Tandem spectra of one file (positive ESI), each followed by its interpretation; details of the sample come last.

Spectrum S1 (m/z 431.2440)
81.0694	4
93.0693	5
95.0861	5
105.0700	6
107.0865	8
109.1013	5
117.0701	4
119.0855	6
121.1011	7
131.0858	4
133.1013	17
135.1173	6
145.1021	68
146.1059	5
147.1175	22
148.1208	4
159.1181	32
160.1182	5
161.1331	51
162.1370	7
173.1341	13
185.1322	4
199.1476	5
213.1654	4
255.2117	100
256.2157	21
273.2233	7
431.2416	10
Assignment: [M+H-2H2O]+ of C25H38O8; probably Androsterone glucuronide, CC12CCC3C(CCC4CC(OC5OC(C(=O)O)C(O)C(O)C5O)CCC43C)C1CCC2=O or a near isomer. Retention 4.9 min.
Structure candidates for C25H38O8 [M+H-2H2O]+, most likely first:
Androsterone glucuronide, CC12CCC3C(CCC4CC(OC5OC(C(=O)O)C(O)C(O)C5O)CCC43C)C1CCC2=O: 82%
5alpha-dihydrotestosterone 17-O-(beta-glucuronate), CC12CCC(=O)CC1CCC1C2CCC2(C)C(OC3OC(C(=O)O)C(O)C(O)C3O)CCC12: 6%
none of these: 12%
Peak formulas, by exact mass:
431.2416 C25H35O6+ precursor
273.2233 C19H29O+
255.2117 C19H27+
199.1476 C15H19+
185.1322 C14H17+
161.1331 C12H17+
159.1181 C12H15+
147.1175 C11H15+
145.1021 C11H13+
135.1173 C10H15+
133.1013 C10H13+
121.1011 C9H13+
119.0855 C9H11+
117.0701 C9H9+
109.1013 C8H13+
107.0865 C8H11+
105.0700 C8H9+
95.0861 C7H11+
93.0693 C7H9+
81.0694 C6H9+

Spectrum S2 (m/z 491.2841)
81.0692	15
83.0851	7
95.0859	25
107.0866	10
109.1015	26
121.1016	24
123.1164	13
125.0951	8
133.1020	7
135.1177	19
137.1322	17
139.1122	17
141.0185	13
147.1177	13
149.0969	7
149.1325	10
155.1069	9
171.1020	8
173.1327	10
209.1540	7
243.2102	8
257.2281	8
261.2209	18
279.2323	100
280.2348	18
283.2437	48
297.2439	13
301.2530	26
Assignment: Best ion formula, uncertain: C24H43O10+. This ion alone may not settle the call. Retention 5.2 min.
Peak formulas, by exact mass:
301.2530 C21H33O+
297.2439 C18H33O3+
283.2437 C21H31+
279.2323 C18H31O2+
261.2209 C18H29O+
257.2281 C19H29+
243.2102 C18H27+
209.1540 C13H21O2+
173.1327 C13H17+
171.1020 C9H15O3+
155.1069 C9H15O2+
149.1325 C11H17+
149.0969 C10H13O+
147.1177 C11H15+
141.0185 C6H5O4+
139.1122 C9H15O+
137.1322 C10H17+
135.1177 C10H15+
133.1020 C10H13+
123.1164 C9H15+
121.1016 C9H13+
109.1015 C8H13+
107.0866 C8H11+
95.0859 C7H11+
83.0851 C6H11+
81.0692 C6H9+

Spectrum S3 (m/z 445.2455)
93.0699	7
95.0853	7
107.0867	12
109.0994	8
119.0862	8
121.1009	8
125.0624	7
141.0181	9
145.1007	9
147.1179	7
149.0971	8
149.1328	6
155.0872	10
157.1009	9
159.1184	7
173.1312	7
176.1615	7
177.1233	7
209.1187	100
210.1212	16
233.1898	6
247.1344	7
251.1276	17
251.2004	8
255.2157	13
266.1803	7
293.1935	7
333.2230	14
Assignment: Small ions: 157.1009 C12H13+, 149.1328 C11H17+, 149.0971 C10H13O+, 147.1179 C11H15+, 145.1007 C11H13+, 121.1009 C9H13+, 119.0862 C9H11+, 95.0853 C7H11+, 93.0699 C7H9+. Retention 4.8 min.

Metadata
Organism: Homo sapiens
Acquired on: maXis
Method: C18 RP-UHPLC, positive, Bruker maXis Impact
Material: urine
Clinical group: pregnant
Treatment: before probiotic supplement
Dataset: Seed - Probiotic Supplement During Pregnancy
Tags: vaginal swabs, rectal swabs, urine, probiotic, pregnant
